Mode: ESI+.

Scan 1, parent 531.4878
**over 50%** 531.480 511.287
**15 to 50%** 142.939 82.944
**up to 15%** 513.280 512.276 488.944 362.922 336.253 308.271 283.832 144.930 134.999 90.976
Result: Ion formula C32H64N2NaO2+; adduct and structure open. This ion alone may not settle the call. Some main peaks are unassigned, so the spectrum may be mixed. Retention time: 585 s.

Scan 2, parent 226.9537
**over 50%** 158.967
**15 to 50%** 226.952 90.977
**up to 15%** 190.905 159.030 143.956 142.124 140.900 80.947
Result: Likely salt cluster ion: C3H3O6Na4+. This scan alone may not settle the call. Confidence 0.94. Retention time: 586 s.

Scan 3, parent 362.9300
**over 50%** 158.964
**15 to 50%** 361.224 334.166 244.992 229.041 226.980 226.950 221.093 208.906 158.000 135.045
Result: Reads as inorganic or metal-containing ion. This scan alone may not settle the call. Confidence 0.77. Retention time: 586 s.

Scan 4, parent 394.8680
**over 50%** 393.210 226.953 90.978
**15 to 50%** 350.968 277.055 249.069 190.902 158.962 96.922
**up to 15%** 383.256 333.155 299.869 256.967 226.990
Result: Reads as inorganic or metal-containing ion. Confidence 0.80. Retention time: 591 s.

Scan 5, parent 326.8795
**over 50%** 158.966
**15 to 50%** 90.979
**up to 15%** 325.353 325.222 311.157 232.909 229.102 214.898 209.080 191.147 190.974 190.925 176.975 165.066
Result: Likely salt cluster ion: C2H4O4Cl2F3Na3K+. This scan alone may not settle the call. Confidence 0.92. Retention time: 591 s.

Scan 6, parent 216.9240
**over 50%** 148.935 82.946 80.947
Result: Likely salt cluster ion: C2H2O4ClNa4+. This scan alone may not settle the call. Confidence 0.95. Retention time: 593 s.

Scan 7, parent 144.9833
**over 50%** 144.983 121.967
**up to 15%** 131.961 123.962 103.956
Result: Tentative composition C5H2N2NaS+. This scan alone may not settle the call. Some main peaks are unassigned, so the spectrum may be mixed. Retention time: 597 s.

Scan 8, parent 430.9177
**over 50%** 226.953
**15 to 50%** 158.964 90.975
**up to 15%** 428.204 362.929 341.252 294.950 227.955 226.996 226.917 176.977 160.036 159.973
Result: Reads as inorganic or metal-containing ion. Confidence 0.80. Retention time: 597 s.

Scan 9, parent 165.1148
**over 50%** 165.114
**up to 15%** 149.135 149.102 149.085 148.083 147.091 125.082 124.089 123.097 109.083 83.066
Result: Ion formula C8H13N4+; adduct and structure open. This scan alone may not settle the call. Retention time: 597 s.

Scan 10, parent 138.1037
**over 50%** 138.104 [C7H12N3+ precursor]
**up to 15%** 98.058 97.077 [C5H9N2+ loss of C2H3N]
Result: Tentative composition C7H12N3+. This scan alone may not settle the call. Confidence 0.78. Retention time: 598 s.

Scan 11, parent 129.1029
**over 50%** 129.103 [C6H13N2O+ precursor]
**up to 15%** 87.090 [C4H11N2+ loss of C2H2O] 87.014 85.076 [C4H9N2+ loss of C2H4O]
Result: C6H13N2O+; most likely C6H12N2O as [M+H]+. No structure assigned. This scan alone may not settle the call. Confidence 0.84. Retention time: 598 s.
Ranked candidates for C6H13N2O [M]+: cyanomethyl-(2-hydroxyethyl)-dimethylazanium, C[N+](C)(CC#N)CCO, p=0.08; 2-(1-methyl-4,5-dihydroimidazol-1-ium-1-yl)ethanol, C[N+]1(CCO)C=NCC1, p=0.03; something else, p=0.89

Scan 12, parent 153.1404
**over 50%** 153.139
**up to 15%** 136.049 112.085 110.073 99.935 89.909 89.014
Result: Tentative composition C9H17N2+. This scan alone may not settle the call. Retention time: 598 s.

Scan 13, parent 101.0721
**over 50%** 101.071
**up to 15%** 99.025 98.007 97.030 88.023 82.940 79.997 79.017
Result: Tentative composition C4H9N2O+. This scan alone may not settle the call. Retention time: 598 s.

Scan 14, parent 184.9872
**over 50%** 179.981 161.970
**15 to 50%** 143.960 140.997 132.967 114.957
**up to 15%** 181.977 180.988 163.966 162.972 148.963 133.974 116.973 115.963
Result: Reads as inorganic or metal-containing ion. Confidence 0.80. Retention time: 598 s.

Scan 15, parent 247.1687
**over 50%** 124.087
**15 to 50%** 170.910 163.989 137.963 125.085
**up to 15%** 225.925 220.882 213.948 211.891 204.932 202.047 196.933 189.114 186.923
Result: Tentative composition C16H23O2+. This scan alone may not settle the call. Some main peaks are unassigned, so the spectrum may be mixed. Retention time: 599 s.

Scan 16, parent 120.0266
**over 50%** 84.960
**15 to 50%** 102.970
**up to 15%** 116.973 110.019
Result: Reads as inorganic or metal-containing ion. Confidence 0.80. Retention time: 599 s.

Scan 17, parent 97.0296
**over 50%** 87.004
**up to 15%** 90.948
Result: Tentative composition C5H5O2+. This scan alone may not settle the call. Some main peaks are unassigned, so the spectrum may be mixed. Retention time: 600 s.

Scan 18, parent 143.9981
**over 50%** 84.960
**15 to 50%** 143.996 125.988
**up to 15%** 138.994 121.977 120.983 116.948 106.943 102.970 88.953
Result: Reads as inorganic or metal-containing ion. Confidence 0.80. Retention time: 600 s.

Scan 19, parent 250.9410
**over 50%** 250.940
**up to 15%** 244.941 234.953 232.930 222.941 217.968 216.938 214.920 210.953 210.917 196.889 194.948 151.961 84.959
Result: Tentative composition C4H5NaO7PS+. This scan alone may not settle the call. Retention time: 601 s.

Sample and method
Species: Homo sapiens
MS platform: maXis
Preparation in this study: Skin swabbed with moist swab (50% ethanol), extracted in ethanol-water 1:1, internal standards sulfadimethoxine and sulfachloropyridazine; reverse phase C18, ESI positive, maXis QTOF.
Clinical group: healthy
Material: facial skin swab
Extract: ethanol-water 1:1
Method: C18 reverse phase, ESI positive, maXis
Data set: Shiseido skin samples
